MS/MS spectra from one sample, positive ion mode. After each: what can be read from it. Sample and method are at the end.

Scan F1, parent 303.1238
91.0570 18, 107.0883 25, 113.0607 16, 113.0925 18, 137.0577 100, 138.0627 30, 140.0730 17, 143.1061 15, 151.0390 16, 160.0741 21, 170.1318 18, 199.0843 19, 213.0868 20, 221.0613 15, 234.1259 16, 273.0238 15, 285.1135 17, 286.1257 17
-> The ion is C17H19O5+. This scan alone may not settle the call. Some main peaks are unassigned, so the spectrum may be mixed. It comes off at 132 s.

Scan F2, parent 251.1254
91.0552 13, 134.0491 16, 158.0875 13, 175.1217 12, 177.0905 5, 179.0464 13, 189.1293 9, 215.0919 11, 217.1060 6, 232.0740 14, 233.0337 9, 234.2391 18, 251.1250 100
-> Tentative composition C12H20NaO4+. This scan alone may not settle the call. It comes off at 134 s.

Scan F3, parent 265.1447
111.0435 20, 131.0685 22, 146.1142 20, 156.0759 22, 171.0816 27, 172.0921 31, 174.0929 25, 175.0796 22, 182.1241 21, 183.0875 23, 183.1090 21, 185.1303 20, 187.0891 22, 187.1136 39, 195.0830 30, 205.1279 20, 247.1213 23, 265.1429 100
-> Tentative composition C15H21O4+. This scan alone may not settle the call. Some main peaks are unassigned, so the spectrum may be mixed. It comes off at 153 s.

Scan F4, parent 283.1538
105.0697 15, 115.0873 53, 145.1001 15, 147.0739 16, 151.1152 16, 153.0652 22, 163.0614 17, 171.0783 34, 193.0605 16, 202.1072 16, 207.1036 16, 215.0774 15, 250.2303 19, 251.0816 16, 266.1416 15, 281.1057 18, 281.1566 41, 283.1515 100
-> Tentative composition C15H23O5+. This scan alone may not settle the call. Some main peaks are unassigned, so the spectrum may be mixed. It comes off at 153 s.

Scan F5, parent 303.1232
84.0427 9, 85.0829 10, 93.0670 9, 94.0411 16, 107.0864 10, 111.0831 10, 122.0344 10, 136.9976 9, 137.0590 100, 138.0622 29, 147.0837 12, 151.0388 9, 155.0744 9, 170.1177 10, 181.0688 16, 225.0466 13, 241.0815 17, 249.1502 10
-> Tentative composition C17H19O5+. It comes off at 131 s.

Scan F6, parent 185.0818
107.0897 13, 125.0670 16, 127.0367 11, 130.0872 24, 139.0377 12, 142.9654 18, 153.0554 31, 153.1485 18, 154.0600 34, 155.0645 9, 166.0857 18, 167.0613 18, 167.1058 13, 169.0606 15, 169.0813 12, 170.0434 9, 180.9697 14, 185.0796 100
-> The ion is C9H13O4+. This scan alone may not settle the call. Some main peaks are unassigned, so the spectrum may be mixed. It comes off at 131 s.

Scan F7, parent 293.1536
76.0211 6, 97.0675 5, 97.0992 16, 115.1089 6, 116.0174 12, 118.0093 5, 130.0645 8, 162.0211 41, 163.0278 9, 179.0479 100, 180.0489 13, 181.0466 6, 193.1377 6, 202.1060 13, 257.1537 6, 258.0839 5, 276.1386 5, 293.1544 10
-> [M+H]+ of C12H24N2O4S; a weak lead is S-(1-hydroxy-3-methylhexan-3-yl)-cysteinylglycine, CCCC(C)(CCO)SCC(N)C(=O)NCC(=O)O or something close to it. Class: Carboxylic acids and derivatives. It comes off at 130 s.
Chance of each structure for C12H24N2O4S [M+H]+: S-(1-hydroxy-3-methylhexan-3-yl)-cysteinylglycine, CCCC(C)(CCO)SCC(N)C(=O)NCC(=O)O (0.69) | something else (0.31)

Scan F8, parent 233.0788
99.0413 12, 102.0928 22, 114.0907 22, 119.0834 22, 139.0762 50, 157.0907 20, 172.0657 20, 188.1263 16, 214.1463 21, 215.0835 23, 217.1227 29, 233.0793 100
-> Tentative composition C11H14NaO4+. Another ion of the same compound would help confirm this. It comes off at 139 s.

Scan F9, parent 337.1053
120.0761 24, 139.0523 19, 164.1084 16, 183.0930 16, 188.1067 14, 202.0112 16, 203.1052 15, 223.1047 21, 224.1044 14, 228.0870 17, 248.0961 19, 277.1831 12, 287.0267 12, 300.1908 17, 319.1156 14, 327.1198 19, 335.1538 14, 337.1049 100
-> Tentative composition C18H18NaO5+. Another ion of the same compound would help confirm this. It comes off at 128 s.

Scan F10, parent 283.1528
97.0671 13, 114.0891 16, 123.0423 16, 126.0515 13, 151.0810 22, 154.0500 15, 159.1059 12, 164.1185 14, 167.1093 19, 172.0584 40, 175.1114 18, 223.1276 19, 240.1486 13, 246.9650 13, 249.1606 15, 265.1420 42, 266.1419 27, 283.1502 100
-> Precursor loses H2O to 265.1420, HNCO to 240.1486. It comes off at 149 s.

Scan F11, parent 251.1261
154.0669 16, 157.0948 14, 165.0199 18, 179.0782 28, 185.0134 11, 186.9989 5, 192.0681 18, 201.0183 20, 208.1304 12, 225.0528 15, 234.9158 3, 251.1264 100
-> Tentative composition C12H20NaO4+. This scan alone may not settle the call. Some main peaks are unassigned, so the spectrum may be mixed. It comes off at 135 s.

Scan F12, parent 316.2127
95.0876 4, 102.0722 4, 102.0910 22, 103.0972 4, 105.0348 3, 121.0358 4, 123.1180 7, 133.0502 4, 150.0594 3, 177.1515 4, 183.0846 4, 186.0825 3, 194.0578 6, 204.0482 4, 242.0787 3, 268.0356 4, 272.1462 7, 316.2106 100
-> Tentative composition C16H30NO5+. This scan alone may not settle the call. It comes off at 129 s.

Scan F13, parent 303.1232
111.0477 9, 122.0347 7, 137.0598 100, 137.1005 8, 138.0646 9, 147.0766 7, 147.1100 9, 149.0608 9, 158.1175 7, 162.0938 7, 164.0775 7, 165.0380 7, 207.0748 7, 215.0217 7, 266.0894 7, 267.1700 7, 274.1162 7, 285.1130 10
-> Tentative composition C17H19O5+. It comes off at 129 s.

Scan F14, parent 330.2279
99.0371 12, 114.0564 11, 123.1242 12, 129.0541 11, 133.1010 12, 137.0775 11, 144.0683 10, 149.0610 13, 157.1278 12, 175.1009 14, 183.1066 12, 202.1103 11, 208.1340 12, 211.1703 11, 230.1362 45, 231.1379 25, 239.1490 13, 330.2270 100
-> Tentative composition C17H32NO5+. This scan alone may not settle the call. It comes off at 144 s.

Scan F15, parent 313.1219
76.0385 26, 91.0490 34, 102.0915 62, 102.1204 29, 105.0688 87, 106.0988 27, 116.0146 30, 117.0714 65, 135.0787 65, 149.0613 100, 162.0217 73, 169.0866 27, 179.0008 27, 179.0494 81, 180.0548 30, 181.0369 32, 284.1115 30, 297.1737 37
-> C14H21N2O4S+; most likely C14H20N2O4S as [M+H]+. No structure assigned. Class: Carboxylic acids and derivatives. This scan alone may not settle the call. It comes off at 132 s.

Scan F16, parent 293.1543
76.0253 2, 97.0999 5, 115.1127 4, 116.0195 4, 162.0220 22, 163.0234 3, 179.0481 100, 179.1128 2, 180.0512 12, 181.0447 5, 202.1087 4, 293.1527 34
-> [M+H]+ of C12H24N2O4S; probably S-(1-hydroxy-3-methylhexan-3-yl)-cysteinylglycine, CCCC(C)(CCO)SCC(N)C(=O)NCC(=O)O or a near isomer. Class: Carboxylic acids and derivatives. It comes off at 132 s.
Chance of each structure for C12H24N2O4S [M+H]+: S-(1-hydroxy-3-methylhexan-3-yl)-cysteinylglycine, CCCC(C)(CCO)SCC(N)C(=O)NCC(=O)O (0.72) | something else (0.28)

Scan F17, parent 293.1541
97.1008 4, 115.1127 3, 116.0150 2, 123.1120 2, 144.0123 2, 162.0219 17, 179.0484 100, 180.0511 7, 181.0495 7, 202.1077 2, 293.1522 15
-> [M+H]+ of C12H24N2O4S; probably S-(1-hydroxy-3-methylhexan-3-yl)-cysteinylglycine, CCCC(C)(CCO)SCC(N)C(=O)NCC(=O)O or a near isomer. Class: Carboxylic acids and derivatives. It comes off at 133 s.
Chance of each structure for C12H24N2O4S [M+H]+: S-(1-hydroxy-3-methylhexan-3-yl)-cysteinylglycine, CCCC(C)(CCO)SCC(N)C(=O)NCC(=O)O (0.73) | something else (0.27)

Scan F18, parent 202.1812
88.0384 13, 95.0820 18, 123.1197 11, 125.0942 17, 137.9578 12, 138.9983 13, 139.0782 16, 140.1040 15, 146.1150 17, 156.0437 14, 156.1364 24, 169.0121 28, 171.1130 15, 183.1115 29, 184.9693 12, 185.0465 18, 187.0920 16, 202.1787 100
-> Tentative composition C11H24NO2+. This scan alone may not settle the call. Some main peaks are unassigned, so the spectrum may be mixed. It comes off at 128 s.

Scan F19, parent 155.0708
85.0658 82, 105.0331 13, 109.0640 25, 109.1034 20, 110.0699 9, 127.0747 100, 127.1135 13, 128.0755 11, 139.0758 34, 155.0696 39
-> Tentative composition C8H11O3+. It comes off at 150 s.
Chance of each structure for C8H10O3 [M+H]+: hexahydrophthalic anhydride, O=C1OC(=O)C2CCCCC12 (0.15) | 3-butan-2-ylfuran-2,5-dione, CCC(C)C1=CC(=O)OC1=O (0.06) | something else (0.79)

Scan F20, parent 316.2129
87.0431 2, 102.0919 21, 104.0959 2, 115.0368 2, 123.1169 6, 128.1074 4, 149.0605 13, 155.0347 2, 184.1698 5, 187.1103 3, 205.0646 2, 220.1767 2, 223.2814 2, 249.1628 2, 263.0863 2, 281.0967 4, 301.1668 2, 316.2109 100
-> C16H30NO5+; most likely C16H29NO5 as [M+H]+. No structure assigned. This scan alone may not settle the call. It comes off at 130 s.
Chance of each structure for C16H29NO5 [M+H]+: COC(=O)CCC(=O)OCCN1C(C)(C)CC(O)CC1(C)C (0.09) | CC1(C)CC(OC(=O)CCCC(=O)O)CC(C)(C)N1CCO (in silico) (0.03) | something else (0.88)

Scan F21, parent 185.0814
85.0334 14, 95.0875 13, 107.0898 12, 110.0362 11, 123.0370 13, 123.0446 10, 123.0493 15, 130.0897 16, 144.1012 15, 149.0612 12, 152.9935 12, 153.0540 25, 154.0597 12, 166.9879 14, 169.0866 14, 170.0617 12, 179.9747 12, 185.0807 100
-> The ion is C9H13O4+. This scan alone may not settle the call. It comes off at 132 s.

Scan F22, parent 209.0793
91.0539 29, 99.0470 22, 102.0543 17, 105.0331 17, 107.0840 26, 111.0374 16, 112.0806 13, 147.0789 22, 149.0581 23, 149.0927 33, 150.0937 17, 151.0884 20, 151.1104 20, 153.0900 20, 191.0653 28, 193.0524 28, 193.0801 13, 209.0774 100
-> The ion is C9H14NaO4+. Another ion of the same compound would help confirm this. It comes off at 147 s.

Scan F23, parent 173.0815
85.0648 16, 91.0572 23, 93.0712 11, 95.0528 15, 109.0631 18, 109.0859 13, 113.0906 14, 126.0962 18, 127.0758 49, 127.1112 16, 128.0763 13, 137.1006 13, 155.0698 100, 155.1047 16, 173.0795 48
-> C8H13O4+; most likely C8H12O4 as [M+H]+. No structure assigned. This scan alone may not settle the call. It comes off at 151 s.

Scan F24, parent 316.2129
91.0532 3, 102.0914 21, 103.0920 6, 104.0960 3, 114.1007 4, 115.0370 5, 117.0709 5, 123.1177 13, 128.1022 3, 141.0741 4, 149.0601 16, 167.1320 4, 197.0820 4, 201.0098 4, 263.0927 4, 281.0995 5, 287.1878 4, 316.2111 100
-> Tentative composition C16H30NO5+. This scan alone may not settle the call. It comes off at 132 s.

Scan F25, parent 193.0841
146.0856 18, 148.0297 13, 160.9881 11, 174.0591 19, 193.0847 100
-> Tentative composition C9H14NaO3+. This scan alone may not settle the call. It comes off at 146 s.

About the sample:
Organism or sample type: Homo sapiens
Acquired on: maXis
Study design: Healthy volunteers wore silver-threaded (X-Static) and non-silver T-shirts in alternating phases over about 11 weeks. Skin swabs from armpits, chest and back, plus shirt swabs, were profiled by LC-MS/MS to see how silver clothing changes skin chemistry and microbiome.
Clinical group: healthy
Time: Week 11
Material: skin swab, armpit
Method: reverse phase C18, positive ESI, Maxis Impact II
Dataset: Lululemon clothes study
